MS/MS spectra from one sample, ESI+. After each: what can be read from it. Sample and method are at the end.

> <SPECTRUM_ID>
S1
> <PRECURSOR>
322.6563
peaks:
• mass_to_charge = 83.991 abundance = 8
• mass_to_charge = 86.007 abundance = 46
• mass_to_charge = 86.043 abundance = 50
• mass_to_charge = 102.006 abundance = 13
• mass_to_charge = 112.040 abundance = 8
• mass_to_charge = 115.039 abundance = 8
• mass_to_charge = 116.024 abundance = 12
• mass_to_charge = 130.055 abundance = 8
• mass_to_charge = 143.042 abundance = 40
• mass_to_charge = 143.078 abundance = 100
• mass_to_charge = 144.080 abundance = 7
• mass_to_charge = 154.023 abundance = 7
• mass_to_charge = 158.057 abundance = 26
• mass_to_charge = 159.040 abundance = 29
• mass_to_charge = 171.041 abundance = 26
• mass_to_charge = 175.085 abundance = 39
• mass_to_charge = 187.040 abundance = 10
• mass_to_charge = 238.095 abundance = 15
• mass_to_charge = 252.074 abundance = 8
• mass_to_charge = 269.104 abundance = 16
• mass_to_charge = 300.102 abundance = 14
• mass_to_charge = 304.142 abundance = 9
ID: Unknown. RT = 1.0 min

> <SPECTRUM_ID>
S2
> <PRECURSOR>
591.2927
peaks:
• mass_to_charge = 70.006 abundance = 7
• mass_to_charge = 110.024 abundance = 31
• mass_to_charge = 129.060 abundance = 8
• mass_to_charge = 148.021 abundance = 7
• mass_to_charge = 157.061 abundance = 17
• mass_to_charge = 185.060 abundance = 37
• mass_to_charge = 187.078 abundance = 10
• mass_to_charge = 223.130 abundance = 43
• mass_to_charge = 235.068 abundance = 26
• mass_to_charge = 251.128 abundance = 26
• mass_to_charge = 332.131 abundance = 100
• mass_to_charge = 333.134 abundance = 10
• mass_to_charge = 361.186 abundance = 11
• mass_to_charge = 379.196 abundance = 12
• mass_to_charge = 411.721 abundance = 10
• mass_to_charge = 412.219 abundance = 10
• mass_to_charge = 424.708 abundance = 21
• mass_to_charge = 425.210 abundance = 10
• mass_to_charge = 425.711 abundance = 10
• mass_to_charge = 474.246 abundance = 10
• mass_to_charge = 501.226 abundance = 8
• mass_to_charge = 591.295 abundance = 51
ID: Unassigned. RT = 2.4 min

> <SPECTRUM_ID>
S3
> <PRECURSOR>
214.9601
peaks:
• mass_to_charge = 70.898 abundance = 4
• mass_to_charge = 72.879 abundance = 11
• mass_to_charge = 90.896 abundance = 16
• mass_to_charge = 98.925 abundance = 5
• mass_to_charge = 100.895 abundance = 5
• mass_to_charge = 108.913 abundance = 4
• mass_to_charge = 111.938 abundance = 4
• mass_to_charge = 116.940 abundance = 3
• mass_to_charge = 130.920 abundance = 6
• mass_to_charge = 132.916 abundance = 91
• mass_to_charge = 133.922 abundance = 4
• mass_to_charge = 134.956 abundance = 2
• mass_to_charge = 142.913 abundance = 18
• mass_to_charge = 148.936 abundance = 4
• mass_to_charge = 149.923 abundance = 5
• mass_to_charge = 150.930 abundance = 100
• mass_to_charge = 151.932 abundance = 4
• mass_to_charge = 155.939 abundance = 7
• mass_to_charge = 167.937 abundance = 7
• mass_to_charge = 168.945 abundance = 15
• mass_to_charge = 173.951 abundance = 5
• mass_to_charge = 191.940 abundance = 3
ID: Likely inorganic or metal-containing ion. RT = 1.4 min

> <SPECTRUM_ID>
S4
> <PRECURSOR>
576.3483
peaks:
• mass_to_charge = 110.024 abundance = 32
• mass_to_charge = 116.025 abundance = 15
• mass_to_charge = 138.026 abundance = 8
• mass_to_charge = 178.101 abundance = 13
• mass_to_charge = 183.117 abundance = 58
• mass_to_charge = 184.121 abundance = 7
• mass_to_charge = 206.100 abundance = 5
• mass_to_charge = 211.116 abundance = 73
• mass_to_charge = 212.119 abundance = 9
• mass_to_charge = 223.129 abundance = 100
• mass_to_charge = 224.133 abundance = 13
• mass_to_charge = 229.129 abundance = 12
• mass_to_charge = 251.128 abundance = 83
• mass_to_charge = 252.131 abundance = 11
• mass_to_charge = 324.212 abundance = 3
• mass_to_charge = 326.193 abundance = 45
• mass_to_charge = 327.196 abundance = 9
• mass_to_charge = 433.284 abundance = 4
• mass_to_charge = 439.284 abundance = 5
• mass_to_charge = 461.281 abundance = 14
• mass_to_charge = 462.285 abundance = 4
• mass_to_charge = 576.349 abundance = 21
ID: Formula candidates: C31H50N3O5S+ (score 0.11, explains 92%). RT = 2.9 min

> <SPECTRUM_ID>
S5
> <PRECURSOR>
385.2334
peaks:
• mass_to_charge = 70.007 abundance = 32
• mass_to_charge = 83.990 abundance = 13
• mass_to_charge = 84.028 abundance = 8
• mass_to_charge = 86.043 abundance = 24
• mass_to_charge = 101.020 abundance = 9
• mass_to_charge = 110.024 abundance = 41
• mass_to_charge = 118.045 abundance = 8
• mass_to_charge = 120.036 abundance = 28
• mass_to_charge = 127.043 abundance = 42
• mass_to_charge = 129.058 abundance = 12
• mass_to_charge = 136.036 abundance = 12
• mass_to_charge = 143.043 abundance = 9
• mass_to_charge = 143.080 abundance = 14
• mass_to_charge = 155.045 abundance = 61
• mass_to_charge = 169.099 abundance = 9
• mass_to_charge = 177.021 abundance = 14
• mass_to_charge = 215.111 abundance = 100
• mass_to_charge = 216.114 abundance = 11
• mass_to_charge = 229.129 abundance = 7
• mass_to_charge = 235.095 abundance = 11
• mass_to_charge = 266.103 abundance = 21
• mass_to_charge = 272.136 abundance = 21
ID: Unknown. RT = 2.7 min

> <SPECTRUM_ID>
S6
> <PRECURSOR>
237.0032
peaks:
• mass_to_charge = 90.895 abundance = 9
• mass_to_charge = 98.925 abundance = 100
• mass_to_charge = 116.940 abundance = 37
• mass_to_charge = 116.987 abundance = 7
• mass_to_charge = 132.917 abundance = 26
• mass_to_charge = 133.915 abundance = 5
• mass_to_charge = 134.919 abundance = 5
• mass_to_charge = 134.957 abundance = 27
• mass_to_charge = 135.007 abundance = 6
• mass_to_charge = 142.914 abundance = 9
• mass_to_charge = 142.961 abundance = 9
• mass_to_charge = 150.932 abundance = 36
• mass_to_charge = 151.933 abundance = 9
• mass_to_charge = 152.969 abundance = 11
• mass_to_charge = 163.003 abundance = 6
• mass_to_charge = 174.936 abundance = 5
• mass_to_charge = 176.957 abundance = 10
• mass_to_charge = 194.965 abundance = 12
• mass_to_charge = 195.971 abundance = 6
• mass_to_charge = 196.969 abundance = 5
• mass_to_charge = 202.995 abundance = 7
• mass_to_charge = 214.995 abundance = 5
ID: Likely inorganic or metal-containing ion. RT = 1.7 min

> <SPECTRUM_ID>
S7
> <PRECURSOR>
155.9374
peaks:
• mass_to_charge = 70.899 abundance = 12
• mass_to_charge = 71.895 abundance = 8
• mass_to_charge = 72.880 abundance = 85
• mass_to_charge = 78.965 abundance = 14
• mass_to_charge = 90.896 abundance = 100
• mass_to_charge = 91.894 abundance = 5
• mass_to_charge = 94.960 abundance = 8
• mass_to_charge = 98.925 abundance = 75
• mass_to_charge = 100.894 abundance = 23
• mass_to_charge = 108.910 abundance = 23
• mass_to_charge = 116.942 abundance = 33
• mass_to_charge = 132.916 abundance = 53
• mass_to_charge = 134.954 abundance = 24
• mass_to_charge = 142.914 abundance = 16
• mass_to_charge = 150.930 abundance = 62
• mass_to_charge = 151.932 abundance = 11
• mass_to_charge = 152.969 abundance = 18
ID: Likely inorganic or metal-containing ion. RT = 1.3 min

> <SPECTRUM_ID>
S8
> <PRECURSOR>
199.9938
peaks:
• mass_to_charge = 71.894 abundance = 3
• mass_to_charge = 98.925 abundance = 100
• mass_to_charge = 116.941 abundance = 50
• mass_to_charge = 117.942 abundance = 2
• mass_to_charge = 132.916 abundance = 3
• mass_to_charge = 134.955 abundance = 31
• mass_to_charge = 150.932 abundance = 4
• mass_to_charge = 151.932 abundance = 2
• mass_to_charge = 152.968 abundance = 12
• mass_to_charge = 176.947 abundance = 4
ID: Likely inorganic or metal-containing ion. A better scan would help confirm this. RT = 1.7 min

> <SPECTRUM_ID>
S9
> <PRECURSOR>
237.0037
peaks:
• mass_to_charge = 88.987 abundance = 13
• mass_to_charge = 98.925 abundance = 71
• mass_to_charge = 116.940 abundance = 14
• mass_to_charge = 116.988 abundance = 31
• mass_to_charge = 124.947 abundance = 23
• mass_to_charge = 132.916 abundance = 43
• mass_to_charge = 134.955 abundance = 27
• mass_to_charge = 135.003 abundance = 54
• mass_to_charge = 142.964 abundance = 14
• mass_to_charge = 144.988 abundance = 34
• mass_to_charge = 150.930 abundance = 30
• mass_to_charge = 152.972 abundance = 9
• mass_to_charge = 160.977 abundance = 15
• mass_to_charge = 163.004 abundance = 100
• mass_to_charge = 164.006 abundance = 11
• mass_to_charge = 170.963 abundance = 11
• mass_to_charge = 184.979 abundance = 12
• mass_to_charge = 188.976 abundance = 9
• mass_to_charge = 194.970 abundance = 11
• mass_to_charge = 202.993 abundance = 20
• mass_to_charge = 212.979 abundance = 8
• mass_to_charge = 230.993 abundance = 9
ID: Likely inorganic or metal-containing ion. RT = 2.1 min

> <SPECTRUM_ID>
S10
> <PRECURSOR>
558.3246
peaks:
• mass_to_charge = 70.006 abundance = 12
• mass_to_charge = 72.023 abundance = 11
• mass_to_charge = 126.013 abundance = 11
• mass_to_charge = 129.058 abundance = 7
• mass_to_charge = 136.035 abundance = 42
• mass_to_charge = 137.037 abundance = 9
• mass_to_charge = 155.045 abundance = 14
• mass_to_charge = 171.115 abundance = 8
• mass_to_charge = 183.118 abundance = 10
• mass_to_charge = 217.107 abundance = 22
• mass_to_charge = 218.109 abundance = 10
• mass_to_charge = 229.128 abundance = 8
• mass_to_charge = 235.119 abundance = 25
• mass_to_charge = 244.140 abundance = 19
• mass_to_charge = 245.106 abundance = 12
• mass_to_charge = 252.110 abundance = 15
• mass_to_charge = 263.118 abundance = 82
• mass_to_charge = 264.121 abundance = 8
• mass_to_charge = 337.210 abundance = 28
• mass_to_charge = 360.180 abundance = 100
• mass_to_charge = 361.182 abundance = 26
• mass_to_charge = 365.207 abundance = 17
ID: No confident match or formula. RT = 3.1 min

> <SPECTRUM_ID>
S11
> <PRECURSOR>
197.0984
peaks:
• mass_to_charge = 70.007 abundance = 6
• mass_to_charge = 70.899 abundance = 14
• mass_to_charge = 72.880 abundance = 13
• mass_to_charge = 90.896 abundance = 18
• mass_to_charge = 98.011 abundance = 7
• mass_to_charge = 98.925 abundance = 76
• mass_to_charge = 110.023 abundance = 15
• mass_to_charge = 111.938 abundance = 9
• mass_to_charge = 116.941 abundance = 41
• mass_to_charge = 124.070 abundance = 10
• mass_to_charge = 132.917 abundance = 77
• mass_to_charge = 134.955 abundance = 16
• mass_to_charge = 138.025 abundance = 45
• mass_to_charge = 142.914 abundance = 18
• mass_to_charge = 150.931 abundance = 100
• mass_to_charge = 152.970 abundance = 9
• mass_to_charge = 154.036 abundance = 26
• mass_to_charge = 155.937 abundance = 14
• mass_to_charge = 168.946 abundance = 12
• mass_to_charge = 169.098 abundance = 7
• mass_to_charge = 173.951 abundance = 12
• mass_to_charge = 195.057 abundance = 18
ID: Neutral losses: C3H9N to 138.025. RT = 2.0 min

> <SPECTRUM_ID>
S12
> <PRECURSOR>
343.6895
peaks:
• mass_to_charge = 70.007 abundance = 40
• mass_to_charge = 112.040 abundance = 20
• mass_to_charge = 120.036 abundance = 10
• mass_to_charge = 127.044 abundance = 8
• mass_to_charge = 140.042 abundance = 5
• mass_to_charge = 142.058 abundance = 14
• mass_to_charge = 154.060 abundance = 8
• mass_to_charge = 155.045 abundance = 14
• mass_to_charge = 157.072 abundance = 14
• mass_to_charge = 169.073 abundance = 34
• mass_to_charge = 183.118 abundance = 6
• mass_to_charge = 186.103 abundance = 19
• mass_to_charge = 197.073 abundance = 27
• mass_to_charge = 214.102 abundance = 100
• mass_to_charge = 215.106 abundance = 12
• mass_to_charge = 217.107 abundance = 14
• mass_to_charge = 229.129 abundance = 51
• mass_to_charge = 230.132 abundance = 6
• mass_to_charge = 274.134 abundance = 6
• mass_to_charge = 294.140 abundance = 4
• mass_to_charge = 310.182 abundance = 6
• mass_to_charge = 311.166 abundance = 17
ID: Not annotated. RT = 3.1 min

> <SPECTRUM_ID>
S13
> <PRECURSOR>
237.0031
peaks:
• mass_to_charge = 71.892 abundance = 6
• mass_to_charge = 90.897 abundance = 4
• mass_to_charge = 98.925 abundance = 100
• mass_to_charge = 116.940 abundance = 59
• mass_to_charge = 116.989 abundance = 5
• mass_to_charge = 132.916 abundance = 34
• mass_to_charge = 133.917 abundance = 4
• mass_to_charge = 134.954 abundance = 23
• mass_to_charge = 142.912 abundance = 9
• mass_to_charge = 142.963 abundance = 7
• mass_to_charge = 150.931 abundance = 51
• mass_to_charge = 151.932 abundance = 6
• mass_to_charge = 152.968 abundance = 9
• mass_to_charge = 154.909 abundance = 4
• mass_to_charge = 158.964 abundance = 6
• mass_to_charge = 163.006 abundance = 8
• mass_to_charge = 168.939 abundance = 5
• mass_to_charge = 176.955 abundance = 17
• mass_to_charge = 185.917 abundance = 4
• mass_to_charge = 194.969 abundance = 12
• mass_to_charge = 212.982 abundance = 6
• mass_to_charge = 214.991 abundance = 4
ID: Likely inorganic or metal-containing ion. RT = 1.1 min

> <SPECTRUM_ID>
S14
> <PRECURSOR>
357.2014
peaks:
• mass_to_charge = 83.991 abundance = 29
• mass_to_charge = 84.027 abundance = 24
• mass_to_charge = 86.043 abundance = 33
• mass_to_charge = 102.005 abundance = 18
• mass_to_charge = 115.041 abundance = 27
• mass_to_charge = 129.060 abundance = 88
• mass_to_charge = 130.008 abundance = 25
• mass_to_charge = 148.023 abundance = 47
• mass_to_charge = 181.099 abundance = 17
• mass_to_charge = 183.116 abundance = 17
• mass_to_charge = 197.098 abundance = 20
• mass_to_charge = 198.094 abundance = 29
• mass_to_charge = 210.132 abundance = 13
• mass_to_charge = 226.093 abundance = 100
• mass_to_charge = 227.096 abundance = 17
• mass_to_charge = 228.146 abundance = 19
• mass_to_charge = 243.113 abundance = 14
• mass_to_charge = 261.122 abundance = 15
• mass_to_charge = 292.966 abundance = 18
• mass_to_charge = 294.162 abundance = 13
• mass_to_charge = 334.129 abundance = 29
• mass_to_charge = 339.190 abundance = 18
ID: Neutral losses: H2O to 339.190. RT = 2.6 min

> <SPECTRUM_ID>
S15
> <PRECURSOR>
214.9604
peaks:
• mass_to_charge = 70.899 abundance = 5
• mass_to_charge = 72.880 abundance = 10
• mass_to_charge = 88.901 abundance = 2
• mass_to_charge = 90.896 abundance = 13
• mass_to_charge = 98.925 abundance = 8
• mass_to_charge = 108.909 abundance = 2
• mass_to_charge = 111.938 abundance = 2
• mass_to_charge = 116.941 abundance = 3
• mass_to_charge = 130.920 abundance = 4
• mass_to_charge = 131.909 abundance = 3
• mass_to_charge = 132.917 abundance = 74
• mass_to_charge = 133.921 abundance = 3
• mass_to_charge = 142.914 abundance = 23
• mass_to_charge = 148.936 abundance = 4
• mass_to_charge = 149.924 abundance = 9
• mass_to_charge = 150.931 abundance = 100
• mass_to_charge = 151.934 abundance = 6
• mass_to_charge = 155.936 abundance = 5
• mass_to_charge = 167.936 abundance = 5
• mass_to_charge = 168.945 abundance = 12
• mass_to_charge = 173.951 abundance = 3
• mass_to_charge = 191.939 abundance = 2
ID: Likely inorganic or metal-containing ion. RT = 2.2 min

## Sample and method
Mass spectrometer: impact HD
Study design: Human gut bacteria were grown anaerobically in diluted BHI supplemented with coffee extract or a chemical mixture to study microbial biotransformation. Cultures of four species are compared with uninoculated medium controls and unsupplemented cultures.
This injection: run type: medium control; medium: diluted BHI; extract: 50% methanol-water; time: 48 h; setting: anaerobic; treatment: coffee extract
Dataset: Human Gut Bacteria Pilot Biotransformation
